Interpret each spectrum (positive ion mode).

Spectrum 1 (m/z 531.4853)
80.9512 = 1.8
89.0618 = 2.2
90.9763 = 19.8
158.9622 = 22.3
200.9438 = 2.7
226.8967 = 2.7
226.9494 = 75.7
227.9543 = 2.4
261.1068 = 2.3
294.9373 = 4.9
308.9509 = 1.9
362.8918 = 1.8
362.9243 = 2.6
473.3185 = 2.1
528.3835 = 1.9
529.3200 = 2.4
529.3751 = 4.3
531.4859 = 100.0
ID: Ion formula probably C32H64N2NaO2+. This ion alone may not settle the call. Some main peaks are unassigned, so the spectrum may be mixed. RT = 9.7 min

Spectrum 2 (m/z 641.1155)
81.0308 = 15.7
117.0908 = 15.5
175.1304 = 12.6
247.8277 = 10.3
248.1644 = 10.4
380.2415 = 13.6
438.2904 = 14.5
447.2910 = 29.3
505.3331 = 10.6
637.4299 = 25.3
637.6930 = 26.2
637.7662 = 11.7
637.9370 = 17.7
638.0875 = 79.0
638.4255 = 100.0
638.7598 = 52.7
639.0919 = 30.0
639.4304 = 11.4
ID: Ion formula probably C30H25O16+. This scan alone may not settle the call. Some main peaks are unassigned, so the spectrum may be mixed. RT = 9.7 min

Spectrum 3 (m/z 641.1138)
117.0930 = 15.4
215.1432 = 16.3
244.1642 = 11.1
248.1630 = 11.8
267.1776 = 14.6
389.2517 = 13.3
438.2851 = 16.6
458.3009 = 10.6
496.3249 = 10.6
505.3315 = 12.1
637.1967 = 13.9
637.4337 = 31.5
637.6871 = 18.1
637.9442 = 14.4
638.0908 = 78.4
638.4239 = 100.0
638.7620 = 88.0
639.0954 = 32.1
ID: Ion formula probably C30H25O16+. This scan alone may not settle the call. Some main peaks are unassigned, so the spectrum may be mixed. RT = 9.7 min

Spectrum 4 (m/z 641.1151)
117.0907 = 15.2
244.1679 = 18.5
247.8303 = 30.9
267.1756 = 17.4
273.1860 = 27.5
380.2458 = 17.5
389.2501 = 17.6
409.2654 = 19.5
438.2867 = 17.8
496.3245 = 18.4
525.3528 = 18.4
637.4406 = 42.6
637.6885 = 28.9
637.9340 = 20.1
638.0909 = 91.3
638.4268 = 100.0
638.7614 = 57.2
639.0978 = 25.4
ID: Ion formula probably C30H25O16+. This scan alone may not settle the call. Some main peaks are unassigned, so the spectrum may be mixed. RT = 9.7 min

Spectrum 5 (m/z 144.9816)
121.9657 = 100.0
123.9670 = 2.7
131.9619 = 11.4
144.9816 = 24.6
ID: Reads as inorganic or metal-containing ion. RT = 9.8 min

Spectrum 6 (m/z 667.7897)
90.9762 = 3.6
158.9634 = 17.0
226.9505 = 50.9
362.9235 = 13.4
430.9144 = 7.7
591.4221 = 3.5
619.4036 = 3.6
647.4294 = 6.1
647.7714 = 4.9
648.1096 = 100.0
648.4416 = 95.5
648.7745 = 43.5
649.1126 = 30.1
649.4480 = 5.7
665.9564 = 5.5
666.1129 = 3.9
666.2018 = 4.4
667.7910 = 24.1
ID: Reads as inorganic or metal-containing ion. This scan alone may not settle the call. RT = 9.8 min

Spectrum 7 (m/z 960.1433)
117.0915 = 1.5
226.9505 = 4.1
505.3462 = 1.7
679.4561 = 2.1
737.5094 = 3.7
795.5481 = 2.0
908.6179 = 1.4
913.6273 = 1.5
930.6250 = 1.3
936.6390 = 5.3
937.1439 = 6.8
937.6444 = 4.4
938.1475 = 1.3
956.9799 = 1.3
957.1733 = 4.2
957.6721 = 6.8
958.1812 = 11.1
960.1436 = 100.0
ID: By mass alone: 117.0915 C6H13O2+. RT = 9.9 min

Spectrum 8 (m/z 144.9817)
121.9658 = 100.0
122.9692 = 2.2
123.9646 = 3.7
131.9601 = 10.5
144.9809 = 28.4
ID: Reads as inorganic or metal-containing ion. RT = 9.9 min

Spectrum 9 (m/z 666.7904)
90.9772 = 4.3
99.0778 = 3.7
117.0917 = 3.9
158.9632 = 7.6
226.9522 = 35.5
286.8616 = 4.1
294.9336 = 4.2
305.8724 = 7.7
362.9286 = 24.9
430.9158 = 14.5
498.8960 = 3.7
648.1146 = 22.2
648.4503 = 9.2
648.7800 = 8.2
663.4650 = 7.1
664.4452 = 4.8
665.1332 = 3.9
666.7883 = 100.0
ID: Reads as inorganic or metal-containing ion. RT = 9.9 min

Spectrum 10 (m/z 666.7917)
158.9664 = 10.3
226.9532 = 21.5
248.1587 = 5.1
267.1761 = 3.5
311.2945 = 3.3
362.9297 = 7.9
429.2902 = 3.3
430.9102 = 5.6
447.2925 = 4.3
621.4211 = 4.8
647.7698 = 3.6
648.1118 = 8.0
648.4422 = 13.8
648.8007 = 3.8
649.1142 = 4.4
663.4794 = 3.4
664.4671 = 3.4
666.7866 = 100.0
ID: Reads as inorganic or metal-containing ion. This scan alone may not settle the call. RT = 9.9 min

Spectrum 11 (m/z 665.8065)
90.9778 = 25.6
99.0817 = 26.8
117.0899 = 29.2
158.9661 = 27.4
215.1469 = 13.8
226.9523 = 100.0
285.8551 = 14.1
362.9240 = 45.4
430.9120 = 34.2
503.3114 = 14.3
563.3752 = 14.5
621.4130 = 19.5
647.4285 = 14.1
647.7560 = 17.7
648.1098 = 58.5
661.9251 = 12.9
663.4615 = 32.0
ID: Reads as inorganic or metal-containing ion. This scan alone may not settle the call. RT = 9.9 min

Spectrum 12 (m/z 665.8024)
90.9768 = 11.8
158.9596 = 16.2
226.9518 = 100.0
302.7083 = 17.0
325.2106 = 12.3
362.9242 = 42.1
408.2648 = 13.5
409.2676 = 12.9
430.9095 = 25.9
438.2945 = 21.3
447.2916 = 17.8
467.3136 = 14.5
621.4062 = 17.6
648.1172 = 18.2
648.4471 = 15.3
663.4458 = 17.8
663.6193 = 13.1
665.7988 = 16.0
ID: Reads as inorganic or metal-containing ion. This scan alone may not settle the call. RT = 9.9 min

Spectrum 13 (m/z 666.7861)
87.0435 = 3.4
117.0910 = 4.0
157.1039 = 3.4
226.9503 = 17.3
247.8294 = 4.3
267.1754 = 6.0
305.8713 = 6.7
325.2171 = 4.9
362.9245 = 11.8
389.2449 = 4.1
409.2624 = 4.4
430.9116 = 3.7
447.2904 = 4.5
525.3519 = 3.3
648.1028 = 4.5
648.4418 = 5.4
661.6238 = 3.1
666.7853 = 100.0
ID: Reads as inorganic or metal-containing ion. This scan alone may not settle the call. RT = 9.9 min

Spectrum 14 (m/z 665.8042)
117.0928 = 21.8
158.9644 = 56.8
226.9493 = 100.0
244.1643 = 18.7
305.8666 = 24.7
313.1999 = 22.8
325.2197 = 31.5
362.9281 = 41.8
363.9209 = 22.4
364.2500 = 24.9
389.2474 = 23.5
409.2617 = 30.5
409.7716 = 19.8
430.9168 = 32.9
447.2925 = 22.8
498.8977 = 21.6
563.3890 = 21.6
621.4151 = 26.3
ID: Reads as inorganic or metal-containing ion. This scan alone may not settle the call. RT = 9.9 min

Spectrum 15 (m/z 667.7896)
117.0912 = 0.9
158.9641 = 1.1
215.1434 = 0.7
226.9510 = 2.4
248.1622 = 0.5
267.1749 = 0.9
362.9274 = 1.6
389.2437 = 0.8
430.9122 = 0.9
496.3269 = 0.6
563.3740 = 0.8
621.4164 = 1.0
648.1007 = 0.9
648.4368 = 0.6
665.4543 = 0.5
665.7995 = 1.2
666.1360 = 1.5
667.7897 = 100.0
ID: Reads as inorganic or metal-containing ion. This scan alone may not settle the call. RT = 10.0 min

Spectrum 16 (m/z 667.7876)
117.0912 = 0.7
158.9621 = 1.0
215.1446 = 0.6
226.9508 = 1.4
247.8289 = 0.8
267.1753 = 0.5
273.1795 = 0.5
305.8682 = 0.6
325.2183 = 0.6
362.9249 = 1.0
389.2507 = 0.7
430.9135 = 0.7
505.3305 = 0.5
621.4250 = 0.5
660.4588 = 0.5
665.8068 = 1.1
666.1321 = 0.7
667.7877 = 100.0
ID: Reads as inorganic or metal-containing ion. This scan alone may not settle the call. RT = 10.0 min

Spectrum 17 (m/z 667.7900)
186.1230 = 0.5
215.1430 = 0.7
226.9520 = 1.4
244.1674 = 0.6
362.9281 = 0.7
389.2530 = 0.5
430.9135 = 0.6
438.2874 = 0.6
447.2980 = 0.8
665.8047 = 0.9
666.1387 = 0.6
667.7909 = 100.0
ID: Reads as inorganic or metal-containing ion. This scan alone may not settle the call. RT = 10.0 min

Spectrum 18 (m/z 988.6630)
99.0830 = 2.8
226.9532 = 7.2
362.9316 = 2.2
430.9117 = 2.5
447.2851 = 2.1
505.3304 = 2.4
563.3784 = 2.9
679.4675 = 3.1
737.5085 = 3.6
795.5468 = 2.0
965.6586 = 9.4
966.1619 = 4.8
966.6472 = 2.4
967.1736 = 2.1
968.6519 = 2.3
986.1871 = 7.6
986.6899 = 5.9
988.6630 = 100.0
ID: Mass differences fit HF to 968.6519. RT = 10.0 min

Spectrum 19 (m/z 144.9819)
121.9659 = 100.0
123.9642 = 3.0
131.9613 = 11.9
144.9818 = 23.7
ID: Reads as inorganic or metal-containing ion. RT = 10.0 min

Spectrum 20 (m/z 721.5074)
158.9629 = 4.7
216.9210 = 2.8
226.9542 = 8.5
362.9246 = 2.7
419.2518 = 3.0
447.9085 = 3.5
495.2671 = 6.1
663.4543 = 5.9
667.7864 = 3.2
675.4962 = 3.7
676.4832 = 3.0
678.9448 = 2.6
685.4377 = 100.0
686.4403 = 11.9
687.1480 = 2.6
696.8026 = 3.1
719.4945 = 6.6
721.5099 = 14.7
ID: Ion formula probably C44H70N2O4P+. This ion alone may not settle the call. Some main peaks are unassigned, so the spectrum may be mixed. RT = 10.2 min

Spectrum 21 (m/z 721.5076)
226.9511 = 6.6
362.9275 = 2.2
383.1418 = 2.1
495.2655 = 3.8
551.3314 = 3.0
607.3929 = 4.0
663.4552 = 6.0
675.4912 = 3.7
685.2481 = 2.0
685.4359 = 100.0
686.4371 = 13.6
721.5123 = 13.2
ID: Ion formula probably C44H70N2O4P+. This ion alone may not settle the call. Some main peaks are unassigned, so the spectrum may be mixed. RT = 10.2 min

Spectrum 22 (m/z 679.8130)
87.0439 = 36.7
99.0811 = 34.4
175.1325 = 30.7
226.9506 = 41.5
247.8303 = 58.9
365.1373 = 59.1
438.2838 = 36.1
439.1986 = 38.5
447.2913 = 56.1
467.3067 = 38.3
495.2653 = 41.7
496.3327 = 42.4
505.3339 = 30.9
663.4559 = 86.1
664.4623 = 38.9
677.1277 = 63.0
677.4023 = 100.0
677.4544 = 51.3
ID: By mass alone: 99.0811 C6H11O+, 87.0439 C4H7O2+. RT = 10.3 min

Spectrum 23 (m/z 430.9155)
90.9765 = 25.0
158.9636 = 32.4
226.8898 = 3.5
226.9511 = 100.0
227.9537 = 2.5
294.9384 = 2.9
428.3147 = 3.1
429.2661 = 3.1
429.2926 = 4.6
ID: Reads as inorganic or metal-containing ion. RT = 10.4 min

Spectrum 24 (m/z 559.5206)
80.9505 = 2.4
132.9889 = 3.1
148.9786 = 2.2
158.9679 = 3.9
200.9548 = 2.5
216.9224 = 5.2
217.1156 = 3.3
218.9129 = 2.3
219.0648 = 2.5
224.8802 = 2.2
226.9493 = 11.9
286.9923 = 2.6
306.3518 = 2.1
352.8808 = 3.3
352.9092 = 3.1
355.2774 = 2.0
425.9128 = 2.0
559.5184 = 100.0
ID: Reads as inorganic or metal-containing ion. RT = 10.4 min

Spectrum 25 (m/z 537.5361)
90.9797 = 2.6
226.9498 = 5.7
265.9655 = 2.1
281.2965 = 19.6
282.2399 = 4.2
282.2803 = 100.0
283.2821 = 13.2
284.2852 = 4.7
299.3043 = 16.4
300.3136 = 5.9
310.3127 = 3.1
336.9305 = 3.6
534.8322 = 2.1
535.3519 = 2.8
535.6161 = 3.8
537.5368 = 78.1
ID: [M+H]+ of C34H68N2O2; a weak lead is N-[2-(hexadecanoylamino)ethyl]hexadecanamide, CCCCCCCCCCCCCCCC(=O)NCCNC(=O)CCCCCCCCCCCCCCC or something close to it. This scan alone may not settle the call. RT = 10.4 min.
Peaks:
537.5368 precursor
299.3043 C18H39N2O+
282.2803 C18H36NO+
Chance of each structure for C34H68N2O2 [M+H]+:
70% N-[2-(hexadecanoylamino)ethyl]hexadecanamide, CCCCCCCCCCCCCCCC(=O)NCCNC(=O)CCCCCCCCCCCCCCC
30% something else

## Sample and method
Source: Homo sapiens
Mass spectrometer: maXis
Material: feces
Study: Danone fermentation study
Repository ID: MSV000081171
